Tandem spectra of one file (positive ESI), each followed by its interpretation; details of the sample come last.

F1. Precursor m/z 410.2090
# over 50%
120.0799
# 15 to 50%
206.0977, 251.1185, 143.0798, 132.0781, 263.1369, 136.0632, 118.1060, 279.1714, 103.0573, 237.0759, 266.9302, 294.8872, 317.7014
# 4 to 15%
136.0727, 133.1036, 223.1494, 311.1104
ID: Ion C20H32N3O4S+, likely [M+H]+ of C20H31N3O4S; structure open. Class: Polypeptides. A better scan would help confirm this. Confidence 0.92. RT 4.5 min.
Ranked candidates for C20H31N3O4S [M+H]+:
Met-Phe-Leu, CSCCC(N)C(=O)NC(Cc1ccccc1)C(=O)NC(CC(C)C)C(=O)O (49%)
Met-Phe-Ile, CCC(C)C(NC(=O)C(Cc1ccccc1)NC(=O)C(N)CCSC)C(=O)O (6%)
something else (45%)
Peak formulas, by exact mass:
279.1714 C12H27N2O3S+
263.1369 C14H19N2O3+
251.1185 C13H19N2OS+
223.1494 C14H23S+
206.0977 C12H16NS+
143.0798 C6H11N2O2+
133.1036 C7H17S+
120.0799 C8H10N+
103.0573 C5H11S+

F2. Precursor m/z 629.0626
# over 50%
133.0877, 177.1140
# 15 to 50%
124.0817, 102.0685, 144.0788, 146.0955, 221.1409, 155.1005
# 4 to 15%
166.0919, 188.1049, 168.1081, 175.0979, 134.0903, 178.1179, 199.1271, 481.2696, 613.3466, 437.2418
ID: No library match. Formula: undetermined. Fragments with one fitting formula: 146.0955 C10H12N+. RT 5.6 min.

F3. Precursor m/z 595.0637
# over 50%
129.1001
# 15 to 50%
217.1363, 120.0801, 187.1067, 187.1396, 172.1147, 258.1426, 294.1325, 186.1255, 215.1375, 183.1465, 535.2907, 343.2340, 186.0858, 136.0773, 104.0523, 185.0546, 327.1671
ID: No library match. Formula: undetermined. Fragments with one fitting formula: 120.0801 C8H10N+. RT 4.0 min.

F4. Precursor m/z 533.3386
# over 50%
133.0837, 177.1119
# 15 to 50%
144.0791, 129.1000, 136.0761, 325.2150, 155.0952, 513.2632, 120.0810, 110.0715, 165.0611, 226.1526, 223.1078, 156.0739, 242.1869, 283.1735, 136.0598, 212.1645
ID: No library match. Formula: undetermined. Fragments with one fitting formula: 136.0761 C8H10NO+, 120.0810 C8H10N+. RT 4.9 min.

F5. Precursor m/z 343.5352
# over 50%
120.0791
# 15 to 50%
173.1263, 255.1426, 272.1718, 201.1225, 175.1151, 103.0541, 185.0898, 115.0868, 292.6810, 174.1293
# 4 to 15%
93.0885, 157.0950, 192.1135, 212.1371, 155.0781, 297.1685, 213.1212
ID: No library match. Formula: undetermined. Fragments with one fitting formula: 115.0868 C5H11N2O+, 103.0541 C8H7+. RT 3.5 min.

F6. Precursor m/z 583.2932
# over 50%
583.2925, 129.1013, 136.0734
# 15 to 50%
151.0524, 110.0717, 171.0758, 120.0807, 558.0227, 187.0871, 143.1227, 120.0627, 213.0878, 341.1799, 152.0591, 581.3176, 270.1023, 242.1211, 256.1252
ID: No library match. Formula: undetermined. Fragments with one fitting formula: 120.0807 C8H10N+. RT 3.9 min.

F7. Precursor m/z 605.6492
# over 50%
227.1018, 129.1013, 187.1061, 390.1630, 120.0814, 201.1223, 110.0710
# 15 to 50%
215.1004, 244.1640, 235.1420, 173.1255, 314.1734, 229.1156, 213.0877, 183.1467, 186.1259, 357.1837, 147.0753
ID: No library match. Formula: undetermined. RT 4.2 min.

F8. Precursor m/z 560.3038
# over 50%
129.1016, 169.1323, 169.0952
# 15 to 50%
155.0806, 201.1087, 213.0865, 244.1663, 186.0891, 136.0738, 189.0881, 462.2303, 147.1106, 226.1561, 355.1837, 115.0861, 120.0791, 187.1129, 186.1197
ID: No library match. Formula: undetermined. Fragments with one fitting formula: 147.1106 C6H15N2O2+, 115.0861 C5H11N2O+. RT 3.9 min.

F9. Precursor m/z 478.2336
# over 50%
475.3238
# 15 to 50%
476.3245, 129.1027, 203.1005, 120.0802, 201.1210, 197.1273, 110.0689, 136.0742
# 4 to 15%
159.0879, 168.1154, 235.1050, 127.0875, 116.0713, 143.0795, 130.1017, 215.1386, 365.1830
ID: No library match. Formula: undetermined. Fragments with one fitting formula: 129.1027 C6H13N2O+, 120.0802 C8H10N+. RT 3.8 min.

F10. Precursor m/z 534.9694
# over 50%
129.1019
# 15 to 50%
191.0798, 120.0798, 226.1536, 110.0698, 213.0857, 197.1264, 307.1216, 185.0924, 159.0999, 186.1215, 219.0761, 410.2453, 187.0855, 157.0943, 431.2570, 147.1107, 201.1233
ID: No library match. Formula: undetermined. Fragments with one fitting formula: 147.1107 C6H15N2O2+, 120.0798 C8H10N+. RT 4.4 min.

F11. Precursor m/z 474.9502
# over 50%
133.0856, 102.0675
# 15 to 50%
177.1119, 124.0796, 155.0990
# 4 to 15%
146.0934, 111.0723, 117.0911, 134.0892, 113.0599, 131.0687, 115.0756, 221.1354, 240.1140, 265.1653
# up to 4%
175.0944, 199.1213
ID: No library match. Formula: undetermined. Fragments with one fitting formula: 117.0911 C6H13O2+, 115.0756 C6H11O2+, 113.0599 C6H9O2+. RT 5.3 min.

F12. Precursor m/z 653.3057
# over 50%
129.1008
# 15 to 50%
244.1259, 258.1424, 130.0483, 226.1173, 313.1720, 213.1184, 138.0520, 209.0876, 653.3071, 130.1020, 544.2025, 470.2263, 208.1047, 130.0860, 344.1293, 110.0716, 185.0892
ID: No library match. Formula: undetermined. RT 3.3 min.

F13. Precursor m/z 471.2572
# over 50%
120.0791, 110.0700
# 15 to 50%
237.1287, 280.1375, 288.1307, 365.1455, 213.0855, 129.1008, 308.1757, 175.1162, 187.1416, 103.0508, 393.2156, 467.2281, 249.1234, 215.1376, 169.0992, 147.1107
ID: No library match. Formula: undetermined. Fragments with one fitting formula: 147.1107 C6H15N2O2+. RT 4.0 min.

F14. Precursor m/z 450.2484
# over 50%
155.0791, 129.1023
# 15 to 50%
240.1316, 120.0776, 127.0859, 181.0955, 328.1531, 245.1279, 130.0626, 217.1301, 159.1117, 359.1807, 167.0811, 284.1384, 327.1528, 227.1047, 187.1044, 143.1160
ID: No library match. Formula candidates: C25H32N5O3+, score 0.20. Fragments with one fitting formula: 129.1023 C6H13N2O+. RT 3.5 min.

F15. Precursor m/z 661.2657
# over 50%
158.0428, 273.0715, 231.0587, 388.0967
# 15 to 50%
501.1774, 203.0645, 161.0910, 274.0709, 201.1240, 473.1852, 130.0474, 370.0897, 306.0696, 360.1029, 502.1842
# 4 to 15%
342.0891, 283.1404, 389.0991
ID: Best ion formula, uncertain: C26H41N6O14+. Confidence 0.58. RT 3.0 min.
Peak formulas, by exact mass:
502.1842 C17H32N3O14+
388.0967 C14H18N3O10+
370.0897 C7H20N3O14+
306.0696 C13H12N3O6+
231.0587 C8H11N2O6+
203.0645 C7H11N2O5+
161.0910 C6H13N2O3+
158.0428 C6H8NO4+

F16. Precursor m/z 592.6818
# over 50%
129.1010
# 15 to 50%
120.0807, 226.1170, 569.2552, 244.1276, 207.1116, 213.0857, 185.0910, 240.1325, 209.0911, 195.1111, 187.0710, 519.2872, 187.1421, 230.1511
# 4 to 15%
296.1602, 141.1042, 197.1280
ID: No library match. Formula: undetermined. Fragments with one fitting formula: 120.0807 C8H10N+. RT 3.8 min.

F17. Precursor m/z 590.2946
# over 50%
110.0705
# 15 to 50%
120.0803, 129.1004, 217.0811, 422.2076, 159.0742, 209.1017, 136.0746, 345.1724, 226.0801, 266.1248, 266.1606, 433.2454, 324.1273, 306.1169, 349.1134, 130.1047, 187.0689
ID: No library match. Formula: undetermined. Fragments with one fitting formula: 120.0803 C8H10N+. RT 3.2 min.

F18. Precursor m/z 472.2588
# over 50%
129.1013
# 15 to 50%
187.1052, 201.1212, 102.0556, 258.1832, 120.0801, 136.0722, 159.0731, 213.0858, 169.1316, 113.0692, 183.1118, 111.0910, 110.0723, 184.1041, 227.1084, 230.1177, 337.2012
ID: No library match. Formula: undetermined. Fragments with one fitting formula: 120.0801 C8H10N+, 111.0910 C6H11N2+, 102.0556 C4H8NO2+. RT 3.9 min.

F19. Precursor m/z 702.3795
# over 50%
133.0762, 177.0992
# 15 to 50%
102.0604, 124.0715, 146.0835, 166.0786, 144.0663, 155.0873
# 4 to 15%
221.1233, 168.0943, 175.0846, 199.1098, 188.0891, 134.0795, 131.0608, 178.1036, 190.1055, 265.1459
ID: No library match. Formula: undetermined. RT 5.8 min.

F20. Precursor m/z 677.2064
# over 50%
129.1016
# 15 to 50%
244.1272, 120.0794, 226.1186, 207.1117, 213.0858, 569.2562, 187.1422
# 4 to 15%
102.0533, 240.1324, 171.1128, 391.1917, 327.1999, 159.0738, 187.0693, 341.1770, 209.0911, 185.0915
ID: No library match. Formula: undetermined. Fragments with one fitting formula: 102.0533 C4H8NO2+. RT 3.7 min.

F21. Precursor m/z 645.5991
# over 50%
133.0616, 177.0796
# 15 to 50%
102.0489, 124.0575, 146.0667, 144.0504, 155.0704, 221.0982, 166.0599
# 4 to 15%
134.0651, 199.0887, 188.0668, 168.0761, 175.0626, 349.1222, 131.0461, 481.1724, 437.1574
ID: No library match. Formula: undetermined. RT 5.7 min.

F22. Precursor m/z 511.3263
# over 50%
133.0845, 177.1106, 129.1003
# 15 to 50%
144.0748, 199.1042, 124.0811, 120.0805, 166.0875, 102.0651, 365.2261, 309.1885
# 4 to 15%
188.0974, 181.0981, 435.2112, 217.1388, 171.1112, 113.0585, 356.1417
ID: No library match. Formula: undetermined. Fragments with one fitting formula: 144.0748 C5H10N3O2+, 120.0805 C8H10N+. RT 4.8 min.

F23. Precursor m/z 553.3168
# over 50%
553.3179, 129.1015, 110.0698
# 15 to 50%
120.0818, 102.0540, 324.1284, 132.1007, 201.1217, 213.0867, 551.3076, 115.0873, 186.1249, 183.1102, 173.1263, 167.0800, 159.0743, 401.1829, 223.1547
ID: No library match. Formula: undetermined. Fragments with one fitting formula: 102.0540 C4H8NO2+. RT 4.4 min.

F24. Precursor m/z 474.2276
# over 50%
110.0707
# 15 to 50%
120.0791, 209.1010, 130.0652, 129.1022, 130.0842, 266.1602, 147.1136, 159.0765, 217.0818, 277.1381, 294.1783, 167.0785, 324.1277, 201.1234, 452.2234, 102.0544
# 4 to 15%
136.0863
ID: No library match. Formula: undetermined. Fragments with one fitting formula: 130.0652 C9H8N+, 102.0544 C4H8NO2+. RT 3.2 min.

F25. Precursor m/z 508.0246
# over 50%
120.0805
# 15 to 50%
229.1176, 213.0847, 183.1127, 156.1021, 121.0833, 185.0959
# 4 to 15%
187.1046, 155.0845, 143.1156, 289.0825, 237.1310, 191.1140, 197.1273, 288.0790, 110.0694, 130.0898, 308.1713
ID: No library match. Formula: undetermined. Fragments with one fitting formula: 156.1021 C8H14NO2+, 155.0845 C12H11+, 120.0805 C8H10N+. RT 4.2 min.

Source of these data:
Organism or sample type: Homo sapiens
MS platform: maXis
Study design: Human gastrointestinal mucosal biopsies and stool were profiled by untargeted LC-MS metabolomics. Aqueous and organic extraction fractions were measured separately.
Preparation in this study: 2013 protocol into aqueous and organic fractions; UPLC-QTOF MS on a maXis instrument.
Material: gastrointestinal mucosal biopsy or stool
Method: aqueous extract, maXis
Study: Human dataset
